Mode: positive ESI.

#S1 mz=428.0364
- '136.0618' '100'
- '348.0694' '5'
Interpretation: Unknown. Retention 1.4 min. Energy setting: 30.

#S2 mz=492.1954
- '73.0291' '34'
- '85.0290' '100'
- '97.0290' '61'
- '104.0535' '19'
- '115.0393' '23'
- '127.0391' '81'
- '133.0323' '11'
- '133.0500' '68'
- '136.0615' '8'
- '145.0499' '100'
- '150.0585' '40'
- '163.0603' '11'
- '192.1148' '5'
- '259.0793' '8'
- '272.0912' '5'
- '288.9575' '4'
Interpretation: Fragments with one fitting formula: 115.0393 C5H7O3+, 97.0290 C5H5O2+, 85.0290 C4H5O2+, 73.0291 C3H5O2+. Retention 1.5 min. Energy setting: 30.

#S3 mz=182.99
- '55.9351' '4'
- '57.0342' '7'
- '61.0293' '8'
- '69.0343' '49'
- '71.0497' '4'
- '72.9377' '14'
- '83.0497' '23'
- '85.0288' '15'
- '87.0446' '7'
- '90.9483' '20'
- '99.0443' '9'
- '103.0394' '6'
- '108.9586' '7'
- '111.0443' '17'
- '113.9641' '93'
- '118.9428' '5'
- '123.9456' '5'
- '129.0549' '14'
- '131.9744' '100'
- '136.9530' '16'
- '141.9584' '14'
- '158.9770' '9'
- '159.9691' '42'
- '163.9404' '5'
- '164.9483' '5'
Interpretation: Likely inorganic or metal-containing ion. A better scan would help confirm this. Confidence 0.78. Retention 1.5 min. Energy setting: 30.

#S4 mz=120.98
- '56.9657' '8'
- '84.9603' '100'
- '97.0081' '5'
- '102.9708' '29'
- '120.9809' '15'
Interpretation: Likely inorganic or metal-containing ion. Confidence 0.80. Retention 1.5 min. Energy setting: 30.

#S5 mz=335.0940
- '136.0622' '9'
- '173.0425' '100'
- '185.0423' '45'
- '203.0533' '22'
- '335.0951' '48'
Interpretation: No confident match or formula. Retention 1.5 min. Energy setting: 30.

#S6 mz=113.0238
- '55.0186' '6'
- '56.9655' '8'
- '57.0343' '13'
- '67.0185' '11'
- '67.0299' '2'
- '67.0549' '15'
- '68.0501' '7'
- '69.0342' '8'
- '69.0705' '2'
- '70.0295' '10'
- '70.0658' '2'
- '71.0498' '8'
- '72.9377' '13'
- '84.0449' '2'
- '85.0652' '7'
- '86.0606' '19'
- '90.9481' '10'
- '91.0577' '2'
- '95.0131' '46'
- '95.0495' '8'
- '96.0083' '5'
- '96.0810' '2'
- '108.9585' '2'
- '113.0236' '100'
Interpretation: Fragments with one fitting formula: 95.0131 C5H3O2+, 69.0342 C4H5O+, 67.0299 C3H3N2+, 67.0185 C4H3O+, 57.0343 C3H5O+, 55.0186 C3H3O+. Retention 1.4 min. Energy setting: 30.

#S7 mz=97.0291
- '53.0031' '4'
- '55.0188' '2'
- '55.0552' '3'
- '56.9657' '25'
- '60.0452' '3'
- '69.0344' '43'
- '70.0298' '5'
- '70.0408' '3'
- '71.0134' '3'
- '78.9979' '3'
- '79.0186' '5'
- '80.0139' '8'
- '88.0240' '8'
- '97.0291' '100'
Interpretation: Fragments with one fitting formula: 79.0186 C5H3O+, 71.0134 C3H3O2+, 69.0344 C4H5O+, 55.0188 C3H3O+. Retention 1.5 min. Energy setting: 30.

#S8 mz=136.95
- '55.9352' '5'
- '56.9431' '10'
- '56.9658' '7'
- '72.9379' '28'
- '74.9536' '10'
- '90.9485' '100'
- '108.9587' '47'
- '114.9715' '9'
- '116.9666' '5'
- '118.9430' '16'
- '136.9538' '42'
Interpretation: Likely inorganic or metal-containing ion. Confidence 0.80. Retention 1.5 min. Energy setting: 30.

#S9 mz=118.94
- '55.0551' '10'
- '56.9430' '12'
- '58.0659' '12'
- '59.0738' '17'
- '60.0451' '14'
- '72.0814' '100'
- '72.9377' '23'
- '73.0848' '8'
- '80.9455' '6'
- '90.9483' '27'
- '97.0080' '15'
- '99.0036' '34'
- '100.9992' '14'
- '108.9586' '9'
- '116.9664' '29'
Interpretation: No annotation. Retention 1.5 min. Energy setting: 30.

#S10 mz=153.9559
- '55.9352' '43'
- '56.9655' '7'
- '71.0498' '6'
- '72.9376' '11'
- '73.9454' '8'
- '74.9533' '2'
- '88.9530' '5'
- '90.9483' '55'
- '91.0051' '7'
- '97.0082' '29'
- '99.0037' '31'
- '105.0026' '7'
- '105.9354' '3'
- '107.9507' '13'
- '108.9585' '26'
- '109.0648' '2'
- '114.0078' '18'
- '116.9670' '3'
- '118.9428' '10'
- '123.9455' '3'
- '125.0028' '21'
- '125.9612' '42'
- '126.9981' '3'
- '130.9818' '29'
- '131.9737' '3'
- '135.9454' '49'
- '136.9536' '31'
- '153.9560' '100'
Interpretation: Likely inorganic or metal-containing ion. Confidence 0.80. Retention 1.4 min. Energy setting: 30.

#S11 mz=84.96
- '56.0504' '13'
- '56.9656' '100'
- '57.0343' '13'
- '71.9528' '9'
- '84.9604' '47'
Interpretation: No annotation. Retention 1.5 min. Energy setting: 30.

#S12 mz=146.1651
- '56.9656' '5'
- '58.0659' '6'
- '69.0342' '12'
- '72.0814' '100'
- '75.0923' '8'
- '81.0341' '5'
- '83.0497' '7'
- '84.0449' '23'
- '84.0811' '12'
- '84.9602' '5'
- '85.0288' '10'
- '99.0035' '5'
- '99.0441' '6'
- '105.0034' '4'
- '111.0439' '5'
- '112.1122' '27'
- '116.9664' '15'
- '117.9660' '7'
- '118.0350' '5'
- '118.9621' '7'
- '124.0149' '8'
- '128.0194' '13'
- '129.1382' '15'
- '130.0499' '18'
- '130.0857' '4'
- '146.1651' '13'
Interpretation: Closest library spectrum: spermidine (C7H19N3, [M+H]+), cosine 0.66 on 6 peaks; too weak to name it. Fragments with one fitting formula: 75.0923 C3H11N2+, 72.0814 C4H10N+, 58.0659 C3H8N+. The spectrum may be mixed. Retention 1.5 min. Energy setting: 30.

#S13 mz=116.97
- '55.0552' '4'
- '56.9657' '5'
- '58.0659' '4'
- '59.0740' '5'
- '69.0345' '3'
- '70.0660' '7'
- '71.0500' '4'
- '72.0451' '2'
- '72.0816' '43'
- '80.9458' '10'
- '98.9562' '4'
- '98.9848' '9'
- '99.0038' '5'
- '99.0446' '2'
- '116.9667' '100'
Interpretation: No confident match or formula. Retention 1.5 min. Energy setting: 30.

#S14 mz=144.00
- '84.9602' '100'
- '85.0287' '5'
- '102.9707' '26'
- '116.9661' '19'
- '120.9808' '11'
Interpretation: Likely inorganic or metal-containing ion. Confidence 0.80. Retention 1.4 min. Energy setting: 30.

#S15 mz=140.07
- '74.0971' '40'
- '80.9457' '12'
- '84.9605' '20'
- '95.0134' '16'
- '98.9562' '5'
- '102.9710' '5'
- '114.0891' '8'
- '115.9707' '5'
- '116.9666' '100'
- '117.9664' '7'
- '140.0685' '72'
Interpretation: Fragments with one fitting formula: 95.0134 C5H3O2+, 74.0971 C4H12N+. The spectrum may be mixed. Retention 1.5 min. Energy setting: 30.

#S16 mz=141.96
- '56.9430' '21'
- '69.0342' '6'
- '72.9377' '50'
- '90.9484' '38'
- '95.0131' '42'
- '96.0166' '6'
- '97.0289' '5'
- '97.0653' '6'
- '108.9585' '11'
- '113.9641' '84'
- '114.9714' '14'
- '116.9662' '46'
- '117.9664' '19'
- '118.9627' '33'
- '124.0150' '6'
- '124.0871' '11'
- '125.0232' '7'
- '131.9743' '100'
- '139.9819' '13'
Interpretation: Likely inorganic or metal-containing ion. Confidence 0.80. Retention 1.4 min. Energy setting: 30.

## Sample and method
Source: Zea mays
Acquired on: Thermo Q Exactive Orbitrap
Method: positive mode
Treatment: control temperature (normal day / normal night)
Time: 16 days after pollination
Material: Maize kernel
Sample: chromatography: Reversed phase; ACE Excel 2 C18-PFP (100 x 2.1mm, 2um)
Dataset: 2014 Biotron Experiment Metabolites
